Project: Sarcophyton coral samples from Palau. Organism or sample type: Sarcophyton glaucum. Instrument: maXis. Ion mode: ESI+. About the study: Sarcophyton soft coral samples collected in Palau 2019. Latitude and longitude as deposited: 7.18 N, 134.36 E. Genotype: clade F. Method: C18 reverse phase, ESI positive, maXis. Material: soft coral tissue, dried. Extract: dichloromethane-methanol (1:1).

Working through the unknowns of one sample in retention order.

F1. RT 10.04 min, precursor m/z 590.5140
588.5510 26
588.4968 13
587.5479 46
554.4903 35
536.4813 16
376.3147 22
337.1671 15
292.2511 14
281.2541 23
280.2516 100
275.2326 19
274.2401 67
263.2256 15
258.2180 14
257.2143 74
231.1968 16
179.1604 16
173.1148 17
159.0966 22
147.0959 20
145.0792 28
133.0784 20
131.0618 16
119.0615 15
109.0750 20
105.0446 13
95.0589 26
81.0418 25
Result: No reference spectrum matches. Formula: undetermined. Losses from the precursor: 2 H2O to 554.4903, 3 H2O to 536.4813. Fragments with one fitting formula: 105.0446 C6H5N2+.

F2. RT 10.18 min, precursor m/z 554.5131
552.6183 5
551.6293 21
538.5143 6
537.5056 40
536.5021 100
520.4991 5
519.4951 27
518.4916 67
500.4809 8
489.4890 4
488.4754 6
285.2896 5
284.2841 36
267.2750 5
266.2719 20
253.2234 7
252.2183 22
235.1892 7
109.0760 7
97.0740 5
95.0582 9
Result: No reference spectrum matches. Formula: undetermined. Losses from the precursor: H2O to 536.5021, 2 H2O to 518.4916. Fragments with one fitting formula: 109.0760 C6H9N2+.

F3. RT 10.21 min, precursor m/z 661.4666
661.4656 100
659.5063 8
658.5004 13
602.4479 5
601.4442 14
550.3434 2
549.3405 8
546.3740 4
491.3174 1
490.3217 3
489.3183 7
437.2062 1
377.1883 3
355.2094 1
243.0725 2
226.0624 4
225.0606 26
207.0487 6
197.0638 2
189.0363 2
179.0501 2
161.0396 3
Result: Tentative composition C37H66NaO8+. (p = 0.59).
Peak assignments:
179.0501 C13H7O+
189.0363 C5H10NaO6+
225.0606 C7H13O8+
355.2094 C17H32NaO6+
489.3183 C27H46NaO6+ (C10H20O2 lost)
549.3405 C29H50NaO8+ (C8H16 lost)
601.4442 C35H62NaO6+ (C2H4O2 lost)
661.4656 precursor

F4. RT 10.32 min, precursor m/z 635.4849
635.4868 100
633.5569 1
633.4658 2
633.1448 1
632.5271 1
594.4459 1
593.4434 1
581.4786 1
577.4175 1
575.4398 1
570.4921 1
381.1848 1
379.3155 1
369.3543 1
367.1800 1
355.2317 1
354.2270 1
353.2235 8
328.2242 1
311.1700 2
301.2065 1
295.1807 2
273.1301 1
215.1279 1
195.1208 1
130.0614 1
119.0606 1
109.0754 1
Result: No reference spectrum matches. Formula: undetermined. Fragments with one fitting formula: 119.0606 C7H7N2+, 109.0754 C6H9N2+.

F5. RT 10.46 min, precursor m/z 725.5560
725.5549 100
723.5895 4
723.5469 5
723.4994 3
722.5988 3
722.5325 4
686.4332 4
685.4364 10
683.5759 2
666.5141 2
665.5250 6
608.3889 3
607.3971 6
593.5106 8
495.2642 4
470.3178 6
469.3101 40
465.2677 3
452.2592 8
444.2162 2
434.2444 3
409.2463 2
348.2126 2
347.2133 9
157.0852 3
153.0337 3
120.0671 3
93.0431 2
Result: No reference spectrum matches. Formula: undetermined. Losses from the precursor: C5H8O4 to 593.5106.

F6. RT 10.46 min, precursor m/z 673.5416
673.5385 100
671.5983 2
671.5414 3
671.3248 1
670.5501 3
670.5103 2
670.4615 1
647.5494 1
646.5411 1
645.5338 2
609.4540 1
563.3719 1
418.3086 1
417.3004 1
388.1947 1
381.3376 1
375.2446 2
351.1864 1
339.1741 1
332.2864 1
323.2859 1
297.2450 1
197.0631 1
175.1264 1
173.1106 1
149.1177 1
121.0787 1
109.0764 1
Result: Tentative composition C42H73O6+. A better scan would help confirm this.

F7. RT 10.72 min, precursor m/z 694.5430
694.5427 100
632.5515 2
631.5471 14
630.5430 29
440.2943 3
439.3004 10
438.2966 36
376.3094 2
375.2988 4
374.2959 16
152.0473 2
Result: Likely inorganic or metal-containing ion. A better scan would help confirm this. (p = 0.75)

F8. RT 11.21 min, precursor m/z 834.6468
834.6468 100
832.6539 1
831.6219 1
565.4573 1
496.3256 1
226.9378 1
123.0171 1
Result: Tentative composition C47H89NNaO9+. This ion alone may not settle the call.

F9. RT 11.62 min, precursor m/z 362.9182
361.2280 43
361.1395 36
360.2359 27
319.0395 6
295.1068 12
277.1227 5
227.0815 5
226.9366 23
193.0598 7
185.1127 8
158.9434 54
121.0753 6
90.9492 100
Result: Likely inorganic or metal-containing ion. (p = 0.80)

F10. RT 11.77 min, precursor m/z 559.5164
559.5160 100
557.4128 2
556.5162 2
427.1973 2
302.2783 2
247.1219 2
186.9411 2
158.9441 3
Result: Likely inorganic or metal-containing ion. A better scan would help confirm this. (p = 0.78)

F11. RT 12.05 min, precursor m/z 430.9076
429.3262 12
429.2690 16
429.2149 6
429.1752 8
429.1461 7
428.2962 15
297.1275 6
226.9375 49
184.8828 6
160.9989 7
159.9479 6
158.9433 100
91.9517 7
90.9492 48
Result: Likely inorganic or metal-containing ion. (p = 0.80)

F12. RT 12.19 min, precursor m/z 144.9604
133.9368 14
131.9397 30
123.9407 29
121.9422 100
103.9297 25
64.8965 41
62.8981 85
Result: Likely inorganic or metal-containing ion. (p = 0.80)

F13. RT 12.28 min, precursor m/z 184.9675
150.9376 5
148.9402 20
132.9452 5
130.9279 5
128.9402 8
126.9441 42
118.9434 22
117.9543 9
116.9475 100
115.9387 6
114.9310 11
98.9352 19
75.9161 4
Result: Likely inorganic or metal-containing ion. (p = 0.80)

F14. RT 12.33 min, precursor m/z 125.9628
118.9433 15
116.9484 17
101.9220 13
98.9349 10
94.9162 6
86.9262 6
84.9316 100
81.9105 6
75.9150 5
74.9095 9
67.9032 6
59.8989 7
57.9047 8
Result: Likely inorganic or metal-containing ion. (p = 0.80)

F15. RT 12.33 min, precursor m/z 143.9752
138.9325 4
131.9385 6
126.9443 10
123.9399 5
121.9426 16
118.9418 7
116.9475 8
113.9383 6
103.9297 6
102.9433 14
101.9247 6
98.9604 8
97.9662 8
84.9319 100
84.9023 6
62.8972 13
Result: Likely inorganic or metal-containing ion. (p = 0.80)
